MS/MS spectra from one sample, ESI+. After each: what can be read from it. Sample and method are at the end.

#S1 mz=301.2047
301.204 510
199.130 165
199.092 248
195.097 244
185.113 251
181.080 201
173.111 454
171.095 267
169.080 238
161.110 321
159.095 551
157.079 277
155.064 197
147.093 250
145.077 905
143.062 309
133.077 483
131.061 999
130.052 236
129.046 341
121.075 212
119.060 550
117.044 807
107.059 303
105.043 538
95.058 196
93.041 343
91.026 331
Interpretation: No annotation. It comes off at 282 s.

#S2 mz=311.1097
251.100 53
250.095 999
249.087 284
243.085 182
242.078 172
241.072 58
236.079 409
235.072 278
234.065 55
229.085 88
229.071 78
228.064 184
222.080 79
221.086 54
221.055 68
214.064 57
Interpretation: Likely metal adduct ion. It comes off at 405 s.

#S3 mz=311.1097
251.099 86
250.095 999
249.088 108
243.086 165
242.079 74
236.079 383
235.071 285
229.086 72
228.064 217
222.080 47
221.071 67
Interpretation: Likely metal adduct ion. It comes off at 401 s.

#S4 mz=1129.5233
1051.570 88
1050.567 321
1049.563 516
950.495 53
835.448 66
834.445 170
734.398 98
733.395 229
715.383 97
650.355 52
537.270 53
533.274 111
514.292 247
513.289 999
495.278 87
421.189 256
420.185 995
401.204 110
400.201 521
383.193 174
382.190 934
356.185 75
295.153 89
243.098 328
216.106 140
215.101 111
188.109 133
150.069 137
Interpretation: Best ion formula, uncertain: C53H77N8O17S+. It comes off at 183 s.
Peaks:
  m/z 150.069 C4H12N3OS+
  m/z 1049.563 C53H77N8O14+ (SO3 lost)

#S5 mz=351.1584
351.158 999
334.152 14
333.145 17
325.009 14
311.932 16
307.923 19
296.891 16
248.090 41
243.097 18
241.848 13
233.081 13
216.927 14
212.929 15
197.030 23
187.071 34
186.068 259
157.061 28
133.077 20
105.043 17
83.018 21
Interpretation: Ranked ion formulas (unconfirmed): C17H23N2O6+ (66% of fragment height). It comes off at 35 s.

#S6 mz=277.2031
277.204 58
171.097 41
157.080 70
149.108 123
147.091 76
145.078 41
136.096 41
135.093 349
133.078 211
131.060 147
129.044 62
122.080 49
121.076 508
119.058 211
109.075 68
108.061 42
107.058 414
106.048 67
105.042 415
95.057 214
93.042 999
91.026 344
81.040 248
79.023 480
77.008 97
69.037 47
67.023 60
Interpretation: Low-mass fragments fit 121.076 C7H9N2+. It comes off at 281 s.

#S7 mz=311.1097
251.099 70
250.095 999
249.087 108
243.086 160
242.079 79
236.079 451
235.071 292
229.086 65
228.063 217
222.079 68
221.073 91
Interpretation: Likely metal adduct ion. It comes off at 400 s.

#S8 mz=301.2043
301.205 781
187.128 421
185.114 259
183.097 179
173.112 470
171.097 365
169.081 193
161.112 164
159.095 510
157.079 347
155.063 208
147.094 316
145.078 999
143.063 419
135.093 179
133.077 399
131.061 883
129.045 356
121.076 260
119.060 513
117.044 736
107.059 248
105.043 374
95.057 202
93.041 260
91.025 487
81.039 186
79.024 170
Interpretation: Low-mass fragments fit 119.060 C7H7N2+. It comes off at 286 s.

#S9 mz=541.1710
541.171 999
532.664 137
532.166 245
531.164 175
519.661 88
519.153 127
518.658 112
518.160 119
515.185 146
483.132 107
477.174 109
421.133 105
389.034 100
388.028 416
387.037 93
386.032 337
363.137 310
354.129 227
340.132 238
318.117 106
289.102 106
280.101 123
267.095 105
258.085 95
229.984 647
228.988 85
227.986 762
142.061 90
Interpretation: Ranked ion formulas (unconfirmed): C23H29N2O13+ (67% of fragment height). It comes off at 192 s.

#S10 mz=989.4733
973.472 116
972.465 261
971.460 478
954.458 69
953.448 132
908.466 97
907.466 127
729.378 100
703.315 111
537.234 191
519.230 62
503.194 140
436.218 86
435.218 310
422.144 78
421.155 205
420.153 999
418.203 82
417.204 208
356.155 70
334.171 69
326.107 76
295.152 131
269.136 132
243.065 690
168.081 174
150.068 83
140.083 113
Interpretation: Precursor loses H2O to 971.460, 2 H2O to 953.448. It comes off at 89 s.

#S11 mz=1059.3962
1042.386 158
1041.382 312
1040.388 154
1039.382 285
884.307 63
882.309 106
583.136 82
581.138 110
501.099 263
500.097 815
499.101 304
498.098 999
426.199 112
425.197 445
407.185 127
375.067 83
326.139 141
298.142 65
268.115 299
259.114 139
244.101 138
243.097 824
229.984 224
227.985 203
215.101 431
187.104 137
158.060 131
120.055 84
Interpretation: Precursor loses H2O to 1041.382, HF to 1039.382. It comes off at 142 s.

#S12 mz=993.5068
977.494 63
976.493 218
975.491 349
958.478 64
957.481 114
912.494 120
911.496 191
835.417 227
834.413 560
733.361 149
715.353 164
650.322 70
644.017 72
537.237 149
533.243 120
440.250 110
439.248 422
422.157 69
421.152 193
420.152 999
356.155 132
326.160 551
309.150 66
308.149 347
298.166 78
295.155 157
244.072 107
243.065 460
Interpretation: Precursor loses H2O to 975.491, 2 H2O to 957.481. It comes off at 71 s.

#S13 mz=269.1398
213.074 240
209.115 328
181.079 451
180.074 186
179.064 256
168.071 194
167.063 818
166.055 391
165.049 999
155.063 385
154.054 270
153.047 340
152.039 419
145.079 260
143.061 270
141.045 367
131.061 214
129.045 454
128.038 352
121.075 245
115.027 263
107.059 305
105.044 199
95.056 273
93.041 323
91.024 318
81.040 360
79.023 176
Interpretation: Precursor loses C4H8 to 213.074, C2H4O2 to 209.115. It comes off at 262 s.

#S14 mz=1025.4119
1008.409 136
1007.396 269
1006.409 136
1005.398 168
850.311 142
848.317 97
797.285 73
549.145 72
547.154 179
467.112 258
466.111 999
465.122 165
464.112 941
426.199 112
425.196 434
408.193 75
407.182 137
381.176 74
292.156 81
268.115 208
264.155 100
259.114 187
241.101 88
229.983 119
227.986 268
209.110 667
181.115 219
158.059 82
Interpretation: Precursor loses H2O to 1007.396, HF to 1005.398. It comes off at 135 s.

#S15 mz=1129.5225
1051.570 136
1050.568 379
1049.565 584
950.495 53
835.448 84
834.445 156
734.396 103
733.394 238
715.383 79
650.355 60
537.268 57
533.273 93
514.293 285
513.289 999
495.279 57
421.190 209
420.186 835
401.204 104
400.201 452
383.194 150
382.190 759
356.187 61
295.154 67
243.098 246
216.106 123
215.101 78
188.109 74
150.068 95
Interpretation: Best ion formula, uncertain: C53H77N8O17S+. It comes off at 180 s.
Peaks:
  m/z 150.068 C4H12N3OS+
  m/z 188.109 C9H18NOS+

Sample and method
Source given for the study: Rivulariaceae
Instrument: maXis
Method: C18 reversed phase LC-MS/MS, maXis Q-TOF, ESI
Dataset: Cyanobacteria extracts and fractions - LC-MSMS
Tags: Rivulariaceae, Cyanobacteria
